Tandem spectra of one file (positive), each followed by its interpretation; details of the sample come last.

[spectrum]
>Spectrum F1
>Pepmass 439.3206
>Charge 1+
81.0701/723 <C6H9+>
85.0286/1838 <C4H5O2+>
93.0700/609 <C7H9+>
95.0856/777 <C7H11+>
99.0630/665
107.0856/674 <C8H11+>
109.1014/685 <C8H13+>
121.1013/645
123.1171/446 <C9H15+>
147.1169/446 <C11H15+>
149.0963/4167 <C10H13O+>
151.0755/893 <C9H11O2+>
161.1326/474 <C12H17+>
165.0913/630 <C10H13O2+>
175.1121/1337 <C12H15O+>
189.1275/10000 <C13H17O+>
190.1308/1355
203.1432/1653 <C14H19O+>
Assignment: Likely formula C29H42O3 ([M+H]+, ion C29H43O3+). Estimated probability 0.85. Eluted at 5.7 min.
Structure candidates for C29H42O3 [M+H]+, most likely first: CC(=CCCC(C)=CCCC1(C)CCc2c(C)cc(C)c(C)c2O1)CCC=C(C)C(=O)O (in silico), p=0.06; CC(=CCCC(C)=CCCC1(C)CCc2c(C)c(O)c(C)c(C)c2O1)CCC=C1COC1, p=0.04; other, p=0.90

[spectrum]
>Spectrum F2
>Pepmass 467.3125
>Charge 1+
72.0811/851
89.0598/10000
98.9842/594
133.0861/5693
155.0105/1158
177.1123/1194
283.1754/4399
294.3157/2676
295.3193/946
312.3263/1379
313.3300/557
317.2458/803 <C19H34NaO2+ loss of C9H10O2>
448.3181/461
467.3133/6016 <C28H44NaO4+ precursor>
Assignment: Ion formula probably C28H44NaO4+. Another ion of the same compound would help confirm this. Estimated probability 0.71. Eluted at 5.8 min.

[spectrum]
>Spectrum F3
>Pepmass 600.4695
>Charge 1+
59.0497/917 <C3H7O+>
87.0442/773 <C4H7O2+>
89.0598/10000 <C4H9O2+>
109.1013/412 <C8H13+>
133.0861/5991 <C6H13O3+>
177.1125/1030 <C8H17O4+>
184.0735/452
415.2540/690 <C18H39O10+ loss of C12H27N>
Assignment: Likely Polidocanol, CCCCCCCCCCCCOCCOCCOCCOCCOCCOCCOCCOCCOCCO or a close isomer (C30H62O10, [M+NH4]+). Estimated probability 0.82. Eluted at 5.7 min.
Structure candidates for C30H62O10 [M+NH4]+, most likely first: Polidocanol, CCCCCCCCCCCCOCCOCCOCCOCCOCCOCCOCCOCCOCCO, p=0.82; other, p=0.18

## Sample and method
Sample origin: Mus musculus
Acquired on: Q Exactive
Method: C18 positive mode DDA Q Exactive
Material: feces
Dataset: Maternal Infant Mouse Antibiotics
